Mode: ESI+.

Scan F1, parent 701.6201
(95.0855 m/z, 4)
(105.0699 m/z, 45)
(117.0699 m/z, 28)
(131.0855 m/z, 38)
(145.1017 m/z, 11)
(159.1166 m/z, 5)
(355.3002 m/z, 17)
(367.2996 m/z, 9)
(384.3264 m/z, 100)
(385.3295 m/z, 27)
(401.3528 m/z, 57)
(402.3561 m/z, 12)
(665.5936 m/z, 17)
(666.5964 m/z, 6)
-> Tentatively CCCCCCC(O)CCCCCCCCCCC(=O)NCc1cccc(CNC(=O)CCCCCCCCCCC(O)CCCCCC)c1 or a related isomer (C44H80N2O4, [M+H]+). Likely class: Fatty Acyls. It comes off at 331 s.
Structure candidates for C44H80N2O4 [M+H]+, most likely first: 52% CCCCCCC(O)CCCCCCCCCCC(=O)NCc1cccc(CNC(=O)CCCCCCCCCCC(O)CCCCCC)c1; 48% none of these

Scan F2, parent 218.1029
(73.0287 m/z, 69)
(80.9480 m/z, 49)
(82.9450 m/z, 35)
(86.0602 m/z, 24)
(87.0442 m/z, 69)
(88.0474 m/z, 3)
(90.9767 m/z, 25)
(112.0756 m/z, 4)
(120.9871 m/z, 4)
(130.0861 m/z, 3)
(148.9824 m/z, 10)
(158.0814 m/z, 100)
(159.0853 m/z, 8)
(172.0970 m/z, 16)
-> Ion C9H16NO5+, likely [M+H]+ of C9H15NO5; structure open. It comes off at 332 s.
Structure candidates for C9H15NO5 [M+H]+, most likely first: 11% 2-[2-acetyloxyethyl(formyl)amino]ethyl acetate, CC(=O)OCCN(C=O)CCOC(C)=O; 89% none of these

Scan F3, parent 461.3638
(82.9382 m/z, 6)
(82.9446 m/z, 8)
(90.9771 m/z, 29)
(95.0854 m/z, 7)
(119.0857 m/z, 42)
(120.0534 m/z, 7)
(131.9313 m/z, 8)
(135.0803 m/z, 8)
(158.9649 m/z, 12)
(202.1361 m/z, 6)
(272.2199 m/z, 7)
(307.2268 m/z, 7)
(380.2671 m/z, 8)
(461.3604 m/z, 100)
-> Best ion formula, uncertain: C29H49O4+. A better scan would help confirm this. It comes off at 333 s.

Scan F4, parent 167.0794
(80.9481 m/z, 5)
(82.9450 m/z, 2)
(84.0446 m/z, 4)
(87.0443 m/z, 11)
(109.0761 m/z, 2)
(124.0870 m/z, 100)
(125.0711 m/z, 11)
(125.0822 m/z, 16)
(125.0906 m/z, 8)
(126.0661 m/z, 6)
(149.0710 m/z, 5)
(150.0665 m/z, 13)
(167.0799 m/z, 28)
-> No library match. Formula: undetermined. Low-mass fragments fit 126.0661 C5H8N3O+, 87.0443 C4H7O2+. It comes off at 333 s.

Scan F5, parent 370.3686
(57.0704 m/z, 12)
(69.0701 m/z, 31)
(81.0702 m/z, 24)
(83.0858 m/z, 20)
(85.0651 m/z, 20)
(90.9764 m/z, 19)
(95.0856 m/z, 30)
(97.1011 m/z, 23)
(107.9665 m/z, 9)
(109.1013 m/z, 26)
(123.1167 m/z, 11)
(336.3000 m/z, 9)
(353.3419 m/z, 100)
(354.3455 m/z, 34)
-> Best ion formula, uncertain: C23H48NO2+. Another ion of the same compound would help confirm this. It comes off at 333 s.

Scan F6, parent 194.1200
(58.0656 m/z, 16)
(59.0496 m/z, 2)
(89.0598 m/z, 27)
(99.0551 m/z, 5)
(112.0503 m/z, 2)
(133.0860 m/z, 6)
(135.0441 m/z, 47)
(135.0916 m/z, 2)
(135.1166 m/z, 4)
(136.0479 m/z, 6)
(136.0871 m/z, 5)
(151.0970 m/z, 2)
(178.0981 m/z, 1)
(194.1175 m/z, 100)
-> Ion C11H16NO2+, likely [M+H]+ of C11H15NO2; structure open. It comes off at 334 s.

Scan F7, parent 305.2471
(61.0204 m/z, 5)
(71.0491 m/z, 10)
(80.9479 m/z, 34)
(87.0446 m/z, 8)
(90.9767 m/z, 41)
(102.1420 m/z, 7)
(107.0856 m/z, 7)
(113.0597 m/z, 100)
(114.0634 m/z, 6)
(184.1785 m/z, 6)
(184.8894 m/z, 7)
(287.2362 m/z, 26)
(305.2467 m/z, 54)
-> Ion C20H33O2+, likely [M+H]+ of C20H32O2; structure open. It comes off at 334 s.

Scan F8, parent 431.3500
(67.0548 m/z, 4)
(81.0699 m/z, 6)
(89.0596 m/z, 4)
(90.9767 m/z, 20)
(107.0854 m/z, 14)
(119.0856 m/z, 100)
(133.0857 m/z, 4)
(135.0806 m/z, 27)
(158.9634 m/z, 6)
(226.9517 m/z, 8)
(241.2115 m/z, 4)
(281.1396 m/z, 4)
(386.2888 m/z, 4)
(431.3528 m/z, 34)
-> Best ion formula, uncertain: C28H47O3+. It comes off at 334 s.

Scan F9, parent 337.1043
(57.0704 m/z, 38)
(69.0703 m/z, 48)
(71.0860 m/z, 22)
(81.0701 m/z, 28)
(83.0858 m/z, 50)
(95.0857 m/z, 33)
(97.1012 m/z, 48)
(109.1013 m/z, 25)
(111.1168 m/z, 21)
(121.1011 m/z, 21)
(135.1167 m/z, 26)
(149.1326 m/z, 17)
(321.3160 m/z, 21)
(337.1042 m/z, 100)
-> Best ion formula, uncertain: C18H18NaO5+. It comes off at 338 s.

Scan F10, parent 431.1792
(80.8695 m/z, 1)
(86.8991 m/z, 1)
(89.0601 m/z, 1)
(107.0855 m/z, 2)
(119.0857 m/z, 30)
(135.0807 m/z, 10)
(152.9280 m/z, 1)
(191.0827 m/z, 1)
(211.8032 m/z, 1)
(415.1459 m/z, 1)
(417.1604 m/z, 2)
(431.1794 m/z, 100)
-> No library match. Formula: undetermined. Low-mass fragments fit 119.0857 C9H11+, 107.0855 C8H11+. It comes off at 339 s.

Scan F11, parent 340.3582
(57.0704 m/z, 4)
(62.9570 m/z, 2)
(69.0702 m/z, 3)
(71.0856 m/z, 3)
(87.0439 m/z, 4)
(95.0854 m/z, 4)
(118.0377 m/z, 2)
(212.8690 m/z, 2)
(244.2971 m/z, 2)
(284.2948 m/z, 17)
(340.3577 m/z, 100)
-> Ion C22H46NO+, likely [M+H]+ of C22H45NO; structure open. It comes off at 341 s.

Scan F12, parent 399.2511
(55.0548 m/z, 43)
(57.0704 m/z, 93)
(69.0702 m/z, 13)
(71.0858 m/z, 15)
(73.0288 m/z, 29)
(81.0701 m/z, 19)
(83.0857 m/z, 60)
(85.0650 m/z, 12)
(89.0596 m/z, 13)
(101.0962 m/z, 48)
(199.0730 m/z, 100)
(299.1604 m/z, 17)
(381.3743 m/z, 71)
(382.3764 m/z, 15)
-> [M+H]+ of C18H39O7P, probably Tri(butoxyethyl)phosphate, CCCCOCCOP(=O)(OCCOCCCC)OCCOCCCC. It comes off at 345 s.
Structure candidates for C18H39O7P [M+H]+, most likely first: 81% Tri(butoxyethyl)phosphate, CCCCOCCOP(=O)(OCCOCCCC)OCCOCCCC; 19% none of these

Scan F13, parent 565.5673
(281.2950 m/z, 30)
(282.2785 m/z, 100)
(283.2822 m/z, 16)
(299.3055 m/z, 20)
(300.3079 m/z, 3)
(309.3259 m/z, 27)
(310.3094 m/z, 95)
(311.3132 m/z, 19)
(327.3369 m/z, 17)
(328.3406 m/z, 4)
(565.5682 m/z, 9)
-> Likely N-[2-(hexadecanoylamino)ethyl]octadecanamide, CCCCCCCCCCCCCCCCCC(=O)NCCNC(=O)CCCCCCCCCCCCCCC or a close isomer (C36H72N2O2, [M+H]+). Likely class: Fatty Acyls. It comes off at 347 s.
Structure candidates for C36H72N2O2 [M+H]+, most likely first: 73% N-[2-(hexadecanoylamino)ethyl]octadecanamide, CCCCCCCCCCCCCCCCCC(=O)NCCNC(=O)CCCCCCCCCCCCCCC; 27% none of these

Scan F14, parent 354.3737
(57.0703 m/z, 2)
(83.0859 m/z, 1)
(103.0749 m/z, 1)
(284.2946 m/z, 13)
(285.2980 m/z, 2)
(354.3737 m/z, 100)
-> Tentatively N-(3-methylbutyl)octadecanamide, CCCCCCCCCCCCCCCCCC(=O)NCCC(C)C or a related isomer (C23H47NO, [M+H]+). It comes off at 347 s.
Structure candidates for C23H47NO [M+H]+, most likely first: 29% amylamine-C18:0, CCCCCCCCCCCCCCCCCC(=O)NCCCCC; 7% N-pentan-3-yloctadecanamide, CCCCCCCCCCCCCCCCCC(=O)NC(CC)CC; 4% N-(3-methylbutyl)octadecanamide, CCCCCCCCCCCCCCCCCC(=O)NCCC(C)C; 60% none of these

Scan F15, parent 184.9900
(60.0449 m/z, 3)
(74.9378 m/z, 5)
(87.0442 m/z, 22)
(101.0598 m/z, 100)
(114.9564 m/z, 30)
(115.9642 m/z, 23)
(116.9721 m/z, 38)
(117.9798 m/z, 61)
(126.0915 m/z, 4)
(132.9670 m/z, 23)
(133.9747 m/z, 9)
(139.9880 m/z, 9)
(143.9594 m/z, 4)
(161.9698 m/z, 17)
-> Reads as inorganic or metal-containing ion. It comes off at 355 s.

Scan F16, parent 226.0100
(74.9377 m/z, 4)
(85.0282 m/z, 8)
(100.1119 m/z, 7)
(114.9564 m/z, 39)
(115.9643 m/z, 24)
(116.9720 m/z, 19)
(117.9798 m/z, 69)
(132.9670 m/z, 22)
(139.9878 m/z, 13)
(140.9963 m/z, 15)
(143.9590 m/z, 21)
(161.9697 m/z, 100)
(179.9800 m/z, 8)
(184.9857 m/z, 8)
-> Reads as inorganic or metal-containing ion. It comes off at 357 s.

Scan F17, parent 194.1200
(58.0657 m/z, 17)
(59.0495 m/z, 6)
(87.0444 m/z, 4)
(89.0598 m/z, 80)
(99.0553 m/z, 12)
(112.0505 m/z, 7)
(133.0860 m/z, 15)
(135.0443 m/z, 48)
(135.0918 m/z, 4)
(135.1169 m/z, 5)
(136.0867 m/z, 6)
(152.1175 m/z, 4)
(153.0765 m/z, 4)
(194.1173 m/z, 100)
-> Ion C11H16NO2+, likely [M+H]+ of C11H15NO2; structure open. It comes off at 366 s.

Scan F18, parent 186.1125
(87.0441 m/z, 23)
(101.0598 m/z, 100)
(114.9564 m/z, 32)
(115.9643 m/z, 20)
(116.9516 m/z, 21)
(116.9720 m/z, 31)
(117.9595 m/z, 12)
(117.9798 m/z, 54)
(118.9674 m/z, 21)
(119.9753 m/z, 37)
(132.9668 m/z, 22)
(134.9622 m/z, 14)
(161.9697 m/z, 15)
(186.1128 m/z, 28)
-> Best ion formula, uncertain: C9H16NO3+. Some main peaks are unassigned, so the spectrum may be mixed. It comes off at 367 s.

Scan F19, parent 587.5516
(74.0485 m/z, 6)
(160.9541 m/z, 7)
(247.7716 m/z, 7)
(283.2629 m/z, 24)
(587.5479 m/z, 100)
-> Tentatively N-[2-(hexadecanoylamino)ethyl]octadecanamide, CCCCCCCCCCCCCCCCCC(=O)NCCNC(=O)CCCCCCCCCCCCCCC or a related isomer (C36H72N2O2, [M+Na]+). Another ion of the same compound would help confirm this. It comes off at 368 s.

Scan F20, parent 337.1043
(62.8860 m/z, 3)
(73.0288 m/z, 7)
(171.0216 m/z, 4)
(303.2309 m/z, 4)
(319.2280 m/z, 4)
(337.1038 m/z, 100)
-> Best ion formula, uncertain: C18H18NaO5+. A better scan would help confirm this. It comes off at 368 s.

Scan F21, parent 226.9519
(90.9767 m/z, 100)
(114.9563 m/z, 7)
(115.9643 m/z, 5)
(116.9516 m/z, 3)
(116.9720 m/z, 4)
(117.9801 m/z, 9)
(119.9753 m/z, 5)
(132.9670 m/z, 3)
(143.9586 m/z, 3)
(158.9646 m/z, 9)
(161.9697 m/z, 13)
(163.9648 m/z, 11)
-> Reads as inorganic or metal-containing ion. It comes off at 370 s.

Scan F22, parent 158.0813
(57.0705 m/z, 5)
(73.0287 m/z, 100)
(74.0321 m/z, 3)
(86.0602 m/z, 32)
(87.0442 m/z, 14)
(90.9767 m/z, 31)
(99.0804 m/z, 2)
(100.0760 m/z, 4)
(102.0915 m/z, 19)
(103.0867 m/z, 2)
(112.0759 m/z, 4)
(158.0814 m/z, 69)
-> Best ion formula, uncertain: C7H12NO3+. It comes off at 371 s.

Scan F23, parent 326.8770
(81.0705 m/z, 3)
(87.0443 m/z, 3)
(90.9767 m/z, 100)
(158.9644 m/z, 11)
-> Reads as salt cluster ion (C2H6O6Cl2Na4K+). It comes off at 372 s.

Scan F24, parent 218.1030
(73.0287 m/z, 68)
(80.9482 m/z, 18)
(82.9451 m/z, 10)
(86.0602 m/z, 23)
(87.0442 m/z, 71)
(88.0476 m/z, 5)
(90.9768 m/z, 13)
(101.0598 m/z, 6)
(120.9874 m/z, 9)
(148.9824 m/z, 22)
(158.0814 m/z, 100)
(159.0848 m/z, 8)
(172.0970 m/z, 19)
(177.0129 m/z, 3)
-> Ion C9H16NO5+, likely [M+H]+ of C9H15NO5; structure open. It comes off at 372 s.
Structure candidates for C9H15NO5 [M+H]+, most likely first: 11% 2-[2-acetyloxyethyl(formyl)amino]ethyl acetate, CC(=O)OCCN(C=O)CCOC(C)=O; 89% none of these

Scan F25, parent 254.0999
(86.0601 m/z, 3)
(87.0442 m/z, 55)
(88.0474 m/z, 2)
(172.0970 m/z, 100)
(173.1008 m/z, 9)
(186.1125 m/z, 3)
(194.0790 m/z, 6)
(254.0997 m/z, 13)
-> [M+Na]+ of C10H17NO5; best candidate, uncertain: 2-[acetyl(2-acetyloxyethyl)amino]ethyl acetate, CC(=O)OCCN(CCOC(C)=O)C(C)=O. Likely class: Carboxylic acids and derivatives. It comes off at 376 s.
Structure candidates for C10H17NO5 [M+Na]+, most likely first: 65% 2-[acetyl(2-acetyloxyethyl)amino]ethyl acetate, CC(=O)OCCN(CCOC(C)=O)C(C)=O; 35% none of these

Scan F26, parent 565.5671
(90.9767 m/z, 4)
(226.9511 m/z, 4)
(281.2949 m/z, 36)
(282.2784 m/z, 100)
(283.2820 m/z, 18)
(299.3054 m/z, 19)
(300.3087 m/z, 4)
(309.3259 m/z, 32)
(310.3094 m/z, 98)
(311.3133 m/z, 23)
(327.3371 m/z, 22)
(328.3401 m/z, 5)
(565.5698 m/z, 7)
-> Likely N-[2-(hexadecanoylamino)ethyl]octadecanamide, CCCCCCCCCCCCCCCCCC(=O)NCCNC(=O)CCCCCCCCCCCCCCC or a close isomer (C36H72N2O2, [M+H]+). Likely class: Fatty Acyls. It comes off at 377 s.
Structure candidates for C36H72N2O2 [M+H]+, most likely first: 73% N-[2-(hexadecanoylamino)ethyl]octadecanamide, CCCCCCCCCCCCCCCCCC(=O)NCCNC(=O)CCCCCCCCCCCCCCC; 27% none of these

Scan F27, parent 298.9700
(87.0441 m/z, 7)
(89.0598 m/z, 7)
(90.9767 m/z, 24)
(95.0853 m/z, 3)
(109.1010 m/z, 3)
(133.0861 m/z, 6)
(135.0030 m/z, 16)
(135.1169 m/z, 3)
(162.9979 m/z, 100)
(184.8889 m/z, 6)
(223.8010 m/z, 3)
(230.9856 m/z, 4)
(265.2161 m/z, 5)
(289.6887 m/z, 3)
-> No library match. Formula: undetermined. Low-mass fragments fit 89.0598 C4H9O2+, 87.0441 C4H7O2+. It comes off at 378 s.

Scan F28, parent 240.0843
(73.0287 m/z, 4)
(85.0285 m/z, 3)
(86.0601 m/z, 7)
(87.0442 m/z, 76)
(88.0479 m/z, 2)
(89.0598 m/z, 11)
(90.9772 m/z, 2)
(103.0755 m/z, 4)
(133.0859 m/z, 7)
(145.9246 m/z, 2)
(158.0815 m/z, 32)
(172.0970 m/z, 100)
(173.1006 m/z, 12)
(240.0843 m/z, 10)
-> Ion C9H15NNaO5+, likely [M+Na]+ of C9H15NO5; structure open. Another ion of the same compound would help confirm this. It comes off at 379 s.

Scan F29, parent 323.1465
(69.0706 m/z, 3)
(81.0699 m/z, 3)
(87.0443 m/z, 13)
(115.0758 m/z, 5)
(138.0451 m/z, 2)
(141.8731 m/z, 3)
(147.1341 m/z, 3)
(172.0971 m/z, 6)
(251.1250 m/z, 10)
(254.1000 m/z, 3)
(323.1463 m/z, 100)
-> Best ion formula, uncertain: C15H24NaO6+. A better scan would help confirm this. It comes off at 379 s.

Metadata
Mass spectrometer: Q Exactive
Sample: method: C18 reverse phase, positive ESI, Q Exactive; run type: blank
